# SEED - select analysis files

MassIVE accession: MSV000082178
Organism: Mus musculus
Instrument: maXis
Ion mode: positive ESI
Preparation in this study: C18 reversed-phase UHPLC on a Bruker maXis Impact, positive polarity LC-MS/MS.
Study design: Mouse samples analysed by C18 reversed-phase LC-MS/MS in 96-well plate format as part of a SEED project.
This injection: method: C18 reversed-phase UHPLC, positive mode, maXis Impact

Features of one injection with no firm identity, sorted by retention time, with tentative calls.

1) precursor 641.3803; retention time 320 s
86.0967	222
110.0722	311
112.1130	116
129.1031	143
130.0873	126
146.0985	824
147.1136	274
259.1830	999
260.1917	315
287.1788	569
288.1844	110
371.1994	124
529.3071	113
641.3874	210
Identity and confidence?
By mass alone: 146.0985 C10H12N+, 112.1130 C7H14N+, 86.0967 C5H12N+. Possible markers: 86.0967 (leucine or isoleucine immonium).

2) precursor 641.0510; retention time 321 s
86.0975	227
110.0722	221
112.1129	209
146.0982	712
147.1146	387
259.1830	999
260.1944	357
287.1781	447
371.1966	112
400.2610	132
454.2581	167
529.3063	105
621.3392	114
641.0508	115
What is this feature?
By mass alone: 146.0982 C10H12N+, 112.1129 C7H14N+, 86.0975 C5H12N+. Possible markers: 86.0975 (leucine or isoleucine immonium).

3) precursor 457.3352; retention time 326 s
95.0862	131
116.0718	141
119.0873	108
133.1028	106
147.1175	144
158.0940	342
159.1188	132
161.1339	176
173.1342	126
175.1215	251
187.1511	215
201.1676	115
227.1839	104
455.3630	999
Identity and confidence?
Tentative composition C29H45O4+. Much of the strong signal is not assigned to this ion.

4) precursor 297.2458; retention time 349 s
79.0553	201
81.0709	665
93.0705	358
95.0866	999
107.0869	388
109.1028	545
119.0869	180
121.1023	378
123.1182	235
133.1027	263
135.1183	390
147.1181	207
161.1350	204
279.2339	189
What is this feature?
Tentatively the lipid FA 18:2;O (C18H32O3, [M+H]+).
Peak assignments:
79.0553: C6H7+
81.0709: C6H9+
93.0705: C7H9+
95.0866: C7H11+
107.0869: C8H11+
109.1028: C8H13+
119.0869: C9H11+
121.1023: C9H13+
123.1182: C9H15+
133.1027: C10H13+
135.1183: C10H15+
147.1181: C11H15+
279.2339: C18H31O2+ (loss of H2O)

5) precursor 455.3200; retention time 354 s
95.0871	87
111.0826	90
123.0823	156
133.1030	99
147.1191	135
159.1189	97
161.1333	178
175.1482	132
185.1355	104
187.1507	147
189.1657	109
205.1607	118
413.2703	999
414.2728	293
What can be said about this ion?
The ion is C29H43O4+. A better scan would help confirm this.
Peak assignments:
95.0871: C7H11+
123.0823: C8H11O+
133.1030: C10H13+
147.1191: C11H15+
159.1189: C12H15+
161.1333: C12H17+
175.1482: C13H19+
187.1507: C14H19+
189.1657: C14H21+
205.1607: C14H21O+
413.2703: C26H37O4+ (loss of C3H6)

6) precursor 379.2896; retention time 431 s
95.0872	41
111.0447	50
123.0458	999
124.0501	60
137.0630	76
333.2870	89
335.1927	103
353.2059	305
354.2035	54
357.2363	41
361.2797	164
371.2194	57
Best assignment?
Mass differences fit H2O to 361.2797. By mass alone: 123.0458 C7H7O2+.

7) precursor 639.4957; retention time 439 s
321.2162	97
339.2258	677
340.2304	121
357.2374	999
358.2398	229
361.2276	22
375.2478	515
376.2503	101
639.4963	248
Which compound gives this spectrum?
Tentative composition C36H67N2O7+. This spectrum alone may not be enough to confirm it.
Peak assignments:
357.2374: C18H33N2O5+
639.4963: C36H67N2O7+ (precursor)
Chance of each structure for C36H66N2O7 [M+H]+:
CC(C)CCCCCCCC=CCCC(=O)OC(CCCCCCCCCCC(C)C)CC(=O)NCC(=O)NC(CO)C(=O)O (0.22)
CCCCCC=CCCCCCCCC(=O)OC(CCCCCCCC)CCCCCCC(=O)NCC(=O)NC(CO)C(=O)O (0.08)
none of these (0.70)

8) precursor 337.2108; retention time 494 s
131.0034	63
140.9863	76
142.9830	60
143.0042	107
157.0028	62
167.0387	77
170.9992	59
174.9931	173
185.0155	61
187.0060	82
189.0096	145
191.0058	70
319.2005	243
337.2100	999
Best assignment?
Mass differences fit H2O to 319.2005.

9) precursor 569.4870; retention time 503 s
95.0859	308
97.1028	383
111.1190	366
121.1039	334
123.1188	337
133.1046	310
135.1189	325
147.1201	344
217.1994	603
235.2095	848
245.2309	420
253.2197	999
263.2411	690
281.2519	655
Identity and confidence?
By mass alone: 135.1189 C10H15+, 123.1188 C9H15+, 97.1028 C7H13+, 95.0859 C7H11+.

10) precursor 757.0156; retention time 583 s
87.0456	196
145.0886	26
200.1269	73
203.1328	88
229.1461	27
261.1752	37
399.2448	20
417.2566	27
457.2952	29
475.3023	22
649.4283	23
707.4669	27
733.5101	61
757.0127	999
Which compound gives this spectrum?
By mass alone: 87.0456 C4H7O2+.

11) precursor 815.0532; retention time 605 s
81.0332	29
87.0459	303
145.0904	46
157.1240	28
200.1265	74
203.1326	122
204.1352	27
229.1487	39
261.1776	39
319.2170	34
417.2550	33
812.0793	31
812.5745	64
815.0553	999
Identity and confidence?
By mass alone: 157.1240 C9H17O2+, 87.0459 C4H7O2+.

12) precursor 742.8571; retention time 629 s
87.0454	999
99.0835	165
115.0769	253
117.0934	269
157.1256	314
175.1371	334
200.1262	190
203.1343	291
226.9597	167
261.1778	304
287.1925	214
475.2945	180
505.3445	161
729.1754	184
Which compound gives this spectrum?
By mass alone: 115.0769 C6H11O2+, 87.0454 C4H7O2+.
